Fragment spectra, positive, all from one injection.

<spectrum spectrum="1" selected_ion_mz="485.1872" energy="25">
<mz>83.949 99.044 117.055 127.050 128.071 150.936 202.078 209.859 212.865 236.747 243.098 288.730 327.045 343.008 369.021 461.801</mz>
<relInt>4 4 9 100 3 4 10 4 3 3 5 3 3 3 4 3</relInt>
<ion>"" "C5H7O2+" "C5H9O3+" "C5H7N2O2+" "" "" "" "" "" "" "C10H15N2O5+" "" "" "" "" ""</ion>
</spectrum>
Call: Best ion formula, uncertain: C20H29N4O10+. tR 569 s.
Possible structures for C10H14N2O5 [2M+H]+ (probability): Thymidine, Cc1cn(C2CC(O)C(CO)O2)c(=O)[nH]c1=O, p=0.30 | none of these, p=0.70

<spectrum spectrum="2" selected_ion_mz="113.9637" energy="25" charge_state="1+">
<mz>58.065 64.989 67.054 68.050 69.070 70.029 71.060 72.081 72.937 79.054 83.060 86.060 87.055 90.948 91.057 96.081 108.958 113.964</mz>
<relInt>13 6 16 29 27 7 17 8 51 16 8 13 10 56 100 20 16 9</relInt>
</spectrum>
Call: No annotation. tR 561 s.

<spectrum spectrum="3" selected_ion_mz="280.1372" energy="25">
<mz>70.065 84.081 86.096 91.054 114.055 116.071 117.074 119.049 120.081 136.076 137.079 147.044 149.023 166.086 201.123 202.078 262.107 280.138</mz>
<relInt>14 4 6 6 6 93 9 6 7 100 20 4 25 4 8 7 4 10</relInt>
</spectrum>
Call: Fragments with one fitting formula: 136.076 C8H10NO+, 120.081 C8H10N+, 116.071 C5H10NO2+, 114.055 C5H8NO2+, 91.054 C7H7+, 86.096 C5H12N+, 70.065 C4H8N+. Commonly read as 136.076 (tyrosine immonium), though other structures fit. The spectrum may be mixed. tR 568 s.

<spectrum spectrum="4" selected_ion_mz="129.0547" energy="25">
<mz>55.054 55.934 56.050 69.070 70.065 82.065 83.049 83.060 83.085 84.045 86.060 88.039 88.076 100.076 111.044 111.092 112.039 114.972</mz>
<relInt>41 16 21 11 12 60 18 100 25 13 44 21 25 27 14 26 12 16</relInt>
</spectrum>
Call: Losses from the precursor: H2O to 111.044, CH2O2 to 83.049, C2H2O3 to 55.054. Fragments with one fitting formula: 111.044 C6H7O2+, 88.039 C3H6NO2+, 84.045 C4H6NO+, 83.060 C4H7N2+, 83.049 C5H7O+, 69.070 C5H9+, 56.050 C3H6N+, 55.054 C4H7+. tR 560 s.

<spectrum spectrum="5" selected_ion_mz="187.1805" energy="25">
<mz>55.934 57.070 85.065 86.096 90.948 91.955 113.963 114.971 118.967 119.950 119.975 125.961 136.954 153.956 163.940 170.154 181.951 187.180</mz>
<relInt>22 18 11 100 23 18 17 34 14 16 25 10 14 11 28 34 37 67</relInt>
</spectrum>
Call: The ion is C10H23N2O+. Much of the strong signal is not assigned to this ion. The spectrum may be mixed. tR 569 s.

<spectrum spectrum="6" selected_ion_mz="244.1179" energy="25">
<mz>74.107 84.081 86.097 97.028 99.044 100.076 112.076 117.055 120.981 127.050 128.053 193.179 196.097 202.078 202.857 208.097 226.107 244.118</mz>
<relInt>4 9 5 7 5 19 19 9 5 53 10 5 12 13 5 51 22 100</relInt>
<ion>"" "C5H10N+" "C5H12N+" "C5H5O2+" "C5H7O2+" "C5H10NO+" "C6H10NO+" "C5H9O3+" "" "" "" "" "C10H14NO3+ loss of CH4O2" "" "" "C11H14NO3+ loss of 2 H2O" "C11H16NO4+ loss of H2O" "C11H18NO5+ (precursor)"</ion>
</spectrum>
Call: Best ion formula, uncertain: C11H18NO5+. tR 565 s.

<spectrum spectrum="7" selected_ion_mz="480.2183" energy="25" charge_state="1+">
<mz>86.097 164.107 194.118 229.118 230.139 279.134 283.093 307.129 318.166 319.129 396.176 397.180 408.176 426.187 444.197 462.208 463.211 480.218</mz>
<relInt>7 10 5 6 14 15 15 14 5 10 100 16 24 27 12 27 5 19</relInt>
<ion>"C5H12N+" "C10H14NO+" "C11H16NO2+" "C10H17N2O4+" "C11H20NO4+" "" "" "" "C13H24N3O6+" "C16H19N2O5+" "C18H26N3O7+ loss of CH8O4" "" "C19H26N3O7+ loss of H8O4" "C19H28N3O8+ loss of 3 H2O" "C19H30N3O9+ loss of 2 H2O" "C19H32N3O10+ loss of H2O" "" "C19H34N3O11+ (precursor)"</ion>
</spectrum>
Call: C19H34N3O11+; most likely C19H33N3O11 as [M+H]+. No structure assigned. tR 563 s.
Possible structures for C19H33N3O11 [M+H]+ (probability): CC(C)CC(NCC(=O)C(O)C(O)C(O)CO)C(=O)NC(CC(=O)O)C(=O)NC(C)C(=O)O (in silico), p=0.12 | none of these, p=0.88

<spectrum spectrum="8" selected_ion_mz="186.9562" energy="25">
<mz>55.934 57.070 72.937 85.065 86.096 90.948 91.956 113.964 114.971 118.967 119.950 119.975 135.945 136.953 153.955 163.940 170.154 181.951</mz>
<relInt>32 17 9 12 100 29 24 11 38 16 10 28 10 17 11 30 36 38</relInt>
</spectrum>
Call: Reads as inorganic or metal-containing ion. tR 568 s.

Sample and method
Organism: Homo sapiens
Acquired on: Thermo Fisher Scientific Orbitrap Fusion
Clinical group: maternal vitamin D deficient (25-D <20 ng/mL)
Extract: methanol
Material: infant stool
Run details: vitamin d status: Low; chromatography: Reversed phase; Phenomenex Luna C18 (100 mm x 1 mm, 3-micron, 100 angstrom Pore); sample source: Infant Stool MS Ionization
Title: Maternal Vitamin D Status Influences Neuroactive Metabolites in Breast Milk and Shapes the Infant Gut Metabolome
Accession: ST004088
